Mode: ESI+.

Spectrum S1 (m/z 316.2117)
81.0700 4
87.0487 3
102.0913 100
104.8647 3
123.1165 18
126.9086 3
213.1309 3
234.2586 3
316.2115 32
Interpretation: Likely formula C16H29NO5 ([M+H]+, ion C16H30NO5+). Class: Fatty Acyls. tR 123 s.
Fragment ions: 81.0700 = C6H9+ | 102.0913 = C5H12NO+ | 123.1165 = C9H15+ loss of C7H15NO5 | 316.2115 = C16H30NO5+ (precursor)
Ranked candidates for C16H29NO5 [M+H]+: COC(=O)CCC(=O)OCCN1C(C)(C)CC(O)CC1(C)C, p=11% | CC1(C)CC(OC(=O)CCCC(=O)O)CC(C)(C)N1CCO (in silico), p=3% | COC(=O)CCC(=O)OC1CC(C)(C)N(CCO)C(C)(C)C1 (in silico), p=3% | none of these, p=83%

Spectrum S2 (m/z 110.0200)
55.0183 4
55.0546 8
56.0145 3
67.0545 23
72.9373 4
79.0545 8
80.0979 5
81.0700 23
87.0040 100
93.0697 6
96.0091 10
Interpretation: Probably not a sample metabolite as such: magnesium adduct ion, MgC2H4N3O+. A better scan would help confirm this. tR 146 s.

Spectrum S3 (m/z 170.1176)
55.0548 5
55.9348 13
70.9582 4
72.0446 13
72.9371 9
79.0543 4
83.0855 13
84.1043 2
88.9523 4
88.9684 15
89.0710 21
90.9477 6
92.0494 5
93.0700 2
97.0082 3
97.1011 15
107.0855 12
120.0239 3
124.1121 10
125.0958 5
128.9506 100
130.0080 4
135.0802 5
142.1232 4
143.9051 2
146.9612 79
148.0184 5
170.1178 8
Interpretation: Ion formula C9H16NO2+; adduct and structure open. Much of the strong signal is not assigned to this ion. tR 154 s.

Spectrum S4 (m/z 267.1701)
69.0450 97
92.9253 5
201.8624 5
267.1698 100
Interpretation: Likely formula C14H22N2O3 ([M+H]+, ion C14H23N2O3+). tR 141 s.
Fragment ions: 69.0450 = C3H5N2+ loss of C11H18O3 | 267.1698 = C14H23N2O3+ (precursor)

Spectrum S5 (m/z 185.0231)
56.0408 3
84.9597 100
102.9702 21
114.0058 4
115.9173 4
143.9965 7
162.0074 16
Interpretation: Probably not a sample metabolite as such: calcium adduct ion, CaC5H9N2O3+. tR 144 s.

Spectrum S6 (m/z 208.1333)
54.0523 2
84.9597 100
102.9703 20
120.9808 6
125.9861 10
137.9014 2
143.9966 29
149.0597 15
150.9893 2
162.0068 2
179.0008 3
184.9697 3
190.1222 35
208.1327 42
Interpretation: Ion formula C12H18NO2+; adduct and structure open. A better scan would help confirm this. Much of the strong signal is not assigned to this ion. tR 131 s.

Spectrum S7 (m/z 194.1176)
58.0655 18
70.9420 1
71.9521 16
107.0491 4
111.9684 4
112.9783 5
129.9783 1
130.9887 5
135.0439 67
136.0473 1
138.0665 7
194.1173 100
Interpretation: Likely formula C11H16NO2 ([M]+, ion C11H16NO2+). tR 125 s.
Fragment ions: 58.0655 = C3H8N+ loss of C8H8O2 | 107.0491 = C7H7O+ loss of C4H9NO | 135.0439 = C8H7O2+ loss of C3H9N | 194.1173 = C11H16NO2+ (precursor)
Ranked candidates for C11H16NO2 [M]+: (4-carboxyphenyl)methyl-trimethylazanium, C[N+](C)(C)Cc1ccc(C(=O)O)cc1, p=48% | (3-carboxyphenyl)methyl-trimethylazanium, C[N+](C)(C)Cc1cccc(C(=O)O)c1, p=3% | none of these, p=49%

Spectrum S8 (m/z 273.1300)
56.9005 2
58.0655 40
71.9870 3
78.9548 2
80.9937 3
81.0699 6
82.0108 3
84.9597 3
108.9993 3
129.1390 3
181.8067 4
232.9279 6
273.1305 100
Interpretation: Reads as inorganic or metal-containing ion. A better scan would help confirm this. tR 136 s.

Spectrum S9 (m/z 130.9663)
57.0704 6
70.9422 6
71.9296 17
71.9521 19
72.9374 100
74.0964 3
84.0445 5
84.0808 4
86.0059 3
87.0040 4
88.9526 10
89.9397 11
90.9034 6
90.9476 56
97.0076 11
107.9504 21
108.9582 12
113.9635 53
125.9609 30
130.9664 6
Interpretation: Reads as inorganic or metal-containing ion. tR 142 s.

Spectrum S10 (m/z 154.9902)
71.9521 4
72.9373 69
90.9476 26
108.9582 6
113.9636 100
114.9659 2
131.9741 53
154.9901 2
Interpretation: Reads as inorganic or metal-containing ion. tR 135 s.

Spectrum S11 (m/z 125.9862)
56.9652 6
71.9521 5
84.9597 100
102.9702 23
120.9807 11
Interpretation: Probably not a sample metabolite as such: calcium adduct ion, CaC3H4NO2+. tR 137 s.

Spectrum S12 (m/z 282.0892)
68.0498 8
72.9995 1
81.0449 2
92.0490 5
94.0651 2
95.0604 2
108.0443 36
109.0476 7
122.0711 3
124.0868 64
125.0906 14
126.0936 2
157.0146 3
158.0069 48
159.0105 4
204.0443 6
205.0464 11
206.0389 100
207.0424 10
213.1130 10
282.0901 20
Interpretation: Low-mass fragments fit 124.0868 C6H10N3+, 108.0443 C6H6NO+, 92.0490 C6H6N+, 68.0498 C4H6N+. tR 142 s.

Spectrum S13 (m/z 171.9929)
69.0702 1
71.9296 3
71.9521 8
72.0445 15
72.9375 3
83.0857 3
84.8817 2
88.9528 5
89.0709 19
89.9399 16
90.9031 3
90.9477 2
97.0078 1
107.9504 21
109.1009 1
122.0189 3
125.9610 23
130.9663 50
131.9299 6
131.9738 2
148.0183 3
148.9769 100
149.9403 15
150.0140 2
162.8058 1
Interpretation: Reads as inorganic or metal-containing ion. tR 150 s.

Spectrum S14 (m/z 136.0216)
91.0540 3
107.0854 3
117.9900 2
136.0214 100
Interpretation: Best ion formula, uncertain: C7H6NS+. tR 137 s.

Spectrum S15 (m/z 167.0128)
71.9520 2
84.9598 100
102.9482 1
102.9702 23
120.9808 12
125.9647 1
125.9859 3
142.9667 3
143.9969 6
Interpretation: Reads as inorganic or metal-containing ion. tR 154 s.

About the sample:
Species: Homo sapiens
Instrument: Q Exactive
Run details: extract: methanol-water (4:1); time: Visit2; sampling clock time: 5:20; clinical group: sleep deprivation; material: blood plasma; method: C18 positive mode Q Exactive
Project: ONR Primary - Human-Plasma
Tags: GNPS, metabolomics, sleep, humans
Repository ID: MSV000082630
